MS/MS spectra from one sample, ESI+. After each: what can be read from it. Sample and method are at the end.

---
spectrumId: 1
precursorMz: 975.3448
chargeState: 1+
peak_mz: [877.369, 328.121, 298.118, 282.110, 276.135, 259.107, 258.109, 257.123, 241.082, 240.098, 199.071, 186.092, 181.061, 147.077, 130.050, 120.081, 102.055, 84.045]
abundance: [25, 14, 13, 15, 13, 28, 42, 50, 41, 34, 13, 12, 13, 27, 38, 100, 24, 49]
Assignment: Mass differences fit H3PO4 to 877.369. Fragments with one fitting formula: 130.050 C5H8NO3+, 120.081 C8H10N+, 102.055 C4H8NO2+, 84.045 C4H6NO+. No formula scored well. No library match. RT 0.6 min.

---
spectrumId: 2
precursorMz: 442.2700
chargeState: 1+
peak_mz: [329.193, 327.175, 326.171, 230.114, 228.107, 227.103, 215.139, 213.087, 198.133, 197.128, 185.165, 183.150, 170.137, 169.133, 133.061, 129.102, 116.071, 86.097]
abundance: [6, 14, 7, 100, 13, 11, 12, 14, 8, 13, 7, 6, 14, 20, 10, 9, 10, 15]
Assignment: Likely formula C20H35N5O6 ([M+H]+, ion C20H36N5O6+). Estimated probability 0.86. RT 0.9 min.
Assigned peaks: 86.097 = C5H12N+; 116.071 = C5H10NO2+; 129.102 = C6H13N2O+; 133.061 = C4H9N2O3+; 169.133 = C9H17N2O+; 183.150 = C10H19N2O+; 185.165 = C10H21N2O+; 197.128 = C10H17N2O2+; 213.087 = C9H13N2O4+; 215.139 = C10H19N2O3+; 227.103 = C10H15N2O4+; 230.114 = C9H16N3O4+; 326.171 = C15H24N3O5+

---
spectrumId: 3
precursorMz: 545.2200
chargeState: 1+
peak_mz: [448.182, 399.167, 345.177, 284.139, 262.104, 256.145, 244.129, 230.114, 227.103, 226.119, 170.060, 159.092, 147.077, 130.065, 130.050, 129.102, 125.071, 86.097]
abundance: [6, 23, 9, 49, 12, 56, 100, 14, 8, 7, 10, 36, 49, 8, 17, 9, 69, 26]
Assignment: Fragments with one fitting formula: 130.050 C5H8NO3+, 86.097 C5H12N+. Formula candidates: C20H37N2O15+ (score 0.11, explains 100%). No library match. RT 1.5 min.

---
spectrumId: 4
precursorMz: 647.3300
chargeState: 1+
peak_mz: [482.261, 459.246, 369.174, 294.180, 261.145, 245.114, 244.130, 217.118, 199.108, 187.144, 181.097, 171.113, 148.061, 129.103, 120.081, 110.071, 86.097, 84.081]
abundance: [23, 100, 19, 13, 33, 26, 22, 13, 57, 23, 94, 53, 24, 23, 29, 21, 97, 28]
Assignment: Likely formula C27H46N6O12 ([M+H]+, ion C27H47N6O12+). Class: Polypeptides. A better scan would help confirm this. Estimated probability 0.86. RT 1.7 min.
Assigned peaks: 84.081 = C5H10N+; 86.097 = C5H12N+; 110.071 = C5H8N3+; 120.081 = C8H10N+; 129.103 = C6H13N2O+; 171.113 = C8H15N2O2+; 181.097 = C9H13N2O2+; 187.144 = C9H19N2O2+; 199.108 = C9H15N2O3+; 217.118 = C9H17N2O4+; 244.130 = C10H18N3O4+

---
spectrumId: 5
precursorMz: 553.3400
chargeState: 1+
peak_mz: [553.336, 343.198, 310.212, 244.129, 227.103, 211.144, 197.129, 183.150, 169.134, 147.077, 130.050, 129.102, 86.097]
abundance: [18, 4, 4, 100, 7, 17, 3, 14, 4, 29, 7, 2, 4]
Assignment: Tentatively CC(C)CC(N)C(=O)N1CCCC1C(=O)NC(C(=O)N1CCCC1C(=O)NC(CCC(N)=O)C(=O)O)C(C)C or a related isomer (C26H44N6O7, [M+H]+). Estimated probability 0.53. RT 1.9 min.
Structure candidates for C26H44N6O7 [M+H]+, most likely first: CC(C)CC(N)C(=O)N1CCCC1C(=O)NC(C(=O)N1CCCC1C(=O)NC(CCC(N)=O)C(=O)O)C(C)C, p=0.53; CCC(C)C(N)C(=O)N1CCCC1C(=O)NC(C(=O)N1CCCC1C(=O)NC(CCC(N)=O)C(=O)O)C(C)C (in silico), p=0.07; something else, p=0.40
Assigned peaks: 86.097 = C5H12N+; 130.050 = C5H8NO3+; 147.077 = C5H11N2O3+; 169.134 = C9H17N2O+; 183.150 = C10H19N2O+; 211.144 = C11H19N2O2+; 244.129 = C10H18N3O4+; 553.336 = C26H45N6O7+ (precursor)

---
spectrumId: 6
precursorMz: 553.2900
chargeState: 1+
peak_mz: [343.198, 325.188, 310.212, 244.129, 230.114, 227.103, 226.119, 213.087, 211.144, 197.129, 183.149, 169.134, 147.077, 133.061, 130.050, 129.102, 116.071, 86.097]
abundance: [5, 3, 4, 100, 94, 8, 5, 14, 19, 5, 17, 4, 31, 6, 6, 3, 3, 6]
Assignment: Fragments with one fitting formula: 130.050 C5H8NO3+, 86.097 C5H12N+. No formula scored well. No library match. RT 2.2 min.

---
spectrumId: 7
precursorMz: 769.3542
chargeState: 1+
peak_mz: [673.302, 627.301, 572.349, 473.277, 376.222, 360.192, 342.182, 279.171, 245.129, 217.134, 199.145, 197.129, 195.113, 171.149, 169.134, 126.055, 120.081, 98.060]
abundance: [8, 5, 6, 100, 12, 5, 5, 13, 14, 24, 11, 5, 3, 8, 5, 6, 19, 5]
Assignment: Likely formula C39H50N6O9 ([M+Na]+, ion C39H50N6NaO9+). Class: Polypeptides. A better scan would help confirm this. Estimated probability 0.89. RT 3.3 min.
Assigned peaks: 98.060 = C5H8NO+; 120.081 = C8H10N+; 126.055 = C6H8NO2+; 169.134 = C9H17N2O+; 171.149 = C9H19N2O+; 217.134 = C13H17N2O+

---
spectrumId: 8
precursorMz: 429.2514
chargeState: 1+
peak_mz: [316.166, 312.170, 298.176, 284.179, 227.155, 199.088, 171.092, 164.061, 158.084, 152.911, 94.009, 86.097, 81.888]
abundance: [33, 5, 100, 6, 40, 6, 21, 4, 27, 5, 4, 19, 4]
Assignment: Likely formula C23H32N4O4 ([M+H]+, ion C23H33N4O4+). Estimated probability 0.80. RT 3.4 min.
Assigned peaks: 86.097 = C5H12N+; 171.092 = C11H11N2+; 199.088 = C12H11N2O+; 227.155 = C15H19N2+; 298.176 = C14H24N3O4+; 312.170 = C18H22N3O2+; 316.166 = C17H22N3O3+

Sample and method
Organism: Bacillus subtilis
MS platform: Q Exactive
Study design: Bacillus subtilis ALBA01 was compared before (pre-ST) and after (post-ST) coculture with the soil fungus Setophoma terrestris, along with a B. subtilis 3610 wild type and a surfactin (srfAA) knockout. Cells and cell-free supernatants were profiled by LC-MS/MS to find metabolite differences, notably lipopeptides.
Strain: NCBI 3610
Material: whole cells
Genotype: srfAA knockout
Medium: LB
Dataset: Bacilus subtilis fungus interaction II
Accession: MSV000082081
